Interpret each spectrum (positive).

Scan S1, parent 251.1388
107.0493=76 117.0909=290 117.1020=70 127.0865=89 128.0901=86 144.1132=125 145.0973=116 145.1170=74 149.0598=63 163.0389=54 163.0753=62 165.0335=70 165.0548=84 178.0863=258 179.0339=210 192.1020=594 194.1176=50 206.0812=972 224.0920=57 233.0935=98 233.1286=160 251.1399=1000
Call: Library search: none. Formula: undetermined. Small ions: 145.0973 C6H13N2O2+, 117.1020 C5H13N2O+. Eluted at 2.1 min.

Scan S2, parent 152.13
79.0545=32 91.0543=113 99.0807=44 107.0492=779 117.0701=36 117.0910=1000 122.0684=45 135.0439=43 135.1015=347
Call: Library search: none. Formula: undetermined. Small ions: 135.1015 C6H15O3+. Eluted at 2.1 min.

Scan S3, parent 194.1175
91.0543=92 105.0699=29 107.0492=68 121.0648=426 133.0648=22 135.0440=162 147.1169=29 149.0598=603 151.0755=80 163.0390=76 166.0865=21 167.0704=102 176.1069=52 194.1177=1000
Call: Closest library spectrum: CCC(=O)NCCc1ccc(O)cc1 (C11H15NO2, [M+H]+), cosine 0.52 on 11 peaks; too weak to name it. Formula: undetermined. Small ions: 91.0543 C7H7+. Eluted at 2.1 min.

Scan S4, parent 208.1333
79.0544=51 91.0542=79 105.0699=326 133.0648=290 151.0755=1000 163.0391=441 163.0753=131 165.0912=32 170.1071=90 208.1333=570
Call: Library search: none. Formula: undetermined. Small ions: 105.0699 C8H9+, 91.0542 C7H7+, 79.0544 C6H7+. Eluted at 2.2 min.

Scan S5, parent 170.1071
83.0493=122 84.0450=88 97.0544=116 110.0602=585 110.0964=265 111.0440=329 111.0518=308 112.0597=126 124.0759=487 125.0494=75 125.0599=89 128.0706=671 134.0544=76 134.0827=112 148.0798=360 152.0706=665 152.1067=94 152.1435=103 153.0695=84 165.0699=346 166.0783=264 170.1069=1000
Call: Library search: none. Formula: undetermined. Small ions: 124.0759 C7H10NO+. Eluted at 2.3 min.

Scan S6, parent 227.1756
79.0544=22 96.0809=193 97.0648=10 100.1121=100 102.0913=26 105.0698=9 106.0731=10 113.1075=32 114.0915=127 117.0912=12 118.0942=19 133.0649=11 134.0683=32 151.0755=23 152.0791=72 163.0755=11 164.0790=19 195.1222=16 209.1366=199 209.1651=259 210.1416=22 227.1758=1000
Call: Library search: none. Formula: undetermined. Small ions: 113.1075 C6H13N2+, 100.1121 C6H14N+, 96.0809 C6H10N+, 79.0544 C6H7+. Eluted at 2.5 min.

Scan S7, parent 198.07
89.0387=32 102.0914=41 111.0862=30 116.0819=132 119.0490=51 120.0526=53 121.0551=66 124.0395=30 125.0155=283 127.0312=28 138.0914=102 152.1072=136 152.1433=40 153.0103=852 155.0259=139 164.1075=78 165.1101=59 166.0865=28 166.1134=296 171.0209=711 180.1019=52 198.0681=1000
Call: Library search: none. Formula: undetermined. Eluted at 2.8 min.

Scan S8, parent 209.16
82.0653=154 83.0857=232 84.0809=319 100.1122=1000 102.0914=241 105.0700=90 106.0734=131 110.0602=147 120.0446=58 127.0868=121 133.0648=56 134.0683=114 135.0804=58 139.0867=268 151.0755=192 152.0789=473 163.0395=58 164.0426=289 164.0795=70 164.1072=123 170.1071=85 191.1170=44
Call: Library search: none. Formula: undetermined. Eluted at 2.9 min.

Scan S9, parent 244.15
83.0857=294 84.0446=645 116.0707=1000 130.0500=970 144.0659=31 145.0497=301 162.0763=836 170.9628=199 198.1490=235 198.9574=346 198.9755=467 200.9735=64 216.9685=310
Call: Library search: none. Formula: undetermined. Small ions: 83.0857 C6H11+. Eluted at 2.9 min.

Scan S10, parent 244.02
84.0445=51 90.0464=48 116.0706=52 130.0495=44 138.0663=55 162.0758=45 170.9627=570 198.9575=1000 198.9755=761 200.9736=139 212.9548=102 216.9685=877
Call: Likely inorganic or metal-containing ion. Confidence 0.80. Eluted at 3.0 min.

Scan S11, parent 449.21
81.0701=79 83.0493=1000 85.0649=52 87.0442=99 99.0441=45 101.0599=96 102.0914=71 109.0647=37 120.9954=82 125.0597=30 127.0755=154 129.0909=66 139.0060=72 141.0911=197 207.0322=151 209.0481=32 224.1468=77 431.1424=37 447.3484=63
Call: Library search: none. Formula: undetermined. Small ions: 87.0442 C4H7O2+, 83.0493 C5H7O+, 81.0701 C6H9+. Eluted at 3.1 min.

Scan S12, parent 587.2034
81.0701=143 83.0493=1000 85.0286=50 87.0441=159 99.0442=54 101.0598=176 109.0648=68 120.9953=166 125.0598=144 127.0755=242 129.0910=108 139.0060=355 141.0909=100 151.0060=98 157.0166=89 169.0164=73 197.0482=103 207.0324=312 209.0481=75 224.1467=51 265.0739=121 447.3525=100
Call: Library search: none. Formula: undetermined. Small ions: 87.0441 C4H7O2+, 85.0286 C4H5O2+, 81.0701 C6H9+. Eluted at 3.1 min.

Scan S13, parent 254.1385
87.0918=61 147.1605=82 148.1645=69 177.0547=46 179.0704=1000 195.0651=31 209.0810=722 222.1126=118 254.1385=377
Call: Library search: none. Formula: undetermined. Small ions: 147.1605 C6H19N4+, 87.0918 C4H11N2+. Eluted at 3.2 min.

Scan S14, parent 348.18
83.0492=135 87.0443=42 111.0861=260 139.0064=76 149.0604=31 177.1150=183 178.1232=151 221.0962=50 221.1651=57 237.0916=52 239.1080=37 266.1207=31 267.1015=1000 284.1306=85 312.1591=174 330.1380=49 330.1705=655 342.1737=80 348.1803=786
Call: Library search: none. Formula: undetermined. Eluted at 3.2 min.

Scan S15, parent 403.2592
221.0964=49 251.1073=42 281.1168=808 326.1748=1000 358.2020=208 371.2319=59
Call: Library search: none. Formula: undetermined. Eluted at 3.4 min.

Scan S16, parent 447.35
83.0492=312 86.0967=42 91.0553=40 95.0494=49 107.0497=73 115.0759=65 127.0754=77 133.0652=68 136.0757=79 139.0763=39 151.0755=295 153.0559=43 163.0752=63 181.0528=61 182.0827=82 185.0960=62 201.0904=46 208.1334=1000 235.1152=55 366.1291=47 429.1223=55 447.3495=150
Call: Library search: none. Formula: undetermined. Small ions: 115.0759 C6H11O2+, 107.0497 C7H7O+. Eluted at 3.5 min.

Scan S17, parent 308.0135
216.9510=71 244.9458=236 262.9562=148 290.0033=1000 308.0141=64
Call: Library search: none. Formula: undetermined. Eluted at 3.6 min.

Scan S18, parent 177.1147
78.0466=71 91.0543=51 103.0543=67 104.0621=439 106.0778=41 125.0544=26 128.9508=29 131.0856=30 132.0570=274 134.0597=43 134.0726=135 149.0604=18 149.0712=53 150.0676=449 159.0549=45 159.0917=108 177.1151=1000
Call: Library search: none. Formula: undetermined. Small ions: 131.0856 C10H11+, 103.0543 C8H7+. Eluted at 3.6 min.

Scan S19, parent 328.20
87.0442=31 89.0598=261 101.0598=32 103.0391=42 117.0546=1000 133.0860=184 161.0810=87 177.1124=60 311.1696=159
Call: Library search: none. Formula: undetermined. Small ions: 117.0546 C5H9O3+, 89.0598 C4H9O2+. Eluted at 3.8 min.

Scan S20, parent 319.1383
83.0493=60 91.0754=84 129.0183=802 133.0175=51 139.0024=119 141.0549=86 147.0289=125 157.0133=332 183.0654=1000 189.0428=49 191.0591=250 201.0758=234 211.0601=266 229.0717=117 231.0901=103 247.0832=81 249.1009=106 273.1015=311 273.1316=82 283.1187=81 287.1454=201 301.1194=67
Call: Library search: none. Formula: undetermined. Small ions: 141.0549 C7H9O3+, 91.0754 C4H11O2+. Eluted at 3.8 min.

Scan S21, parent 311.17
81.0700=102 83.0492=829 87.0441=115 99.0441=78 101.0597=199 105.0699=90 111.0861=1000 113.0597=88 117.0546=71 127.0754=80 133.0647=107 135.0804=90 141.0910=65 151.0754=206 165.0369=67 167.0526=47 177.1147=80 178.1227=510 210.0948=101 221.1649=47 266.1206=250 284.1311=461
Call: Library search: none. Formula: undetermined. Small ions: 117.0546 C5H9O3+, 105.0699 C8H9+, 87.0441 C4H7O2+, 81.0700 C6H9+. Eluted at 3.8 min.

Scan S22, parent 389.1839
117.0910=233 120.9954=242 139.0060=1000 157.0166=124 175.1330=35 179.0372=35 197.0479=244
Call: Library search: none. Formula: undetermined. Eluted at 3.9 min.

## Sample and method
Source given for the study: environmental samples
Acquired on: Q Exactive
Preparation in this study: Dissolved organic matter extracted by solid phase extraction (PPL); untargeted LC-MS/MS on a Q Exactive.
This injection: setting: coral reef incubation experiment; material: coral reef dissolved organic matter (PPL extract); extract: solid phase extraction PPL
Study: Coral reef DOM - REACTOME Hawaii 2017
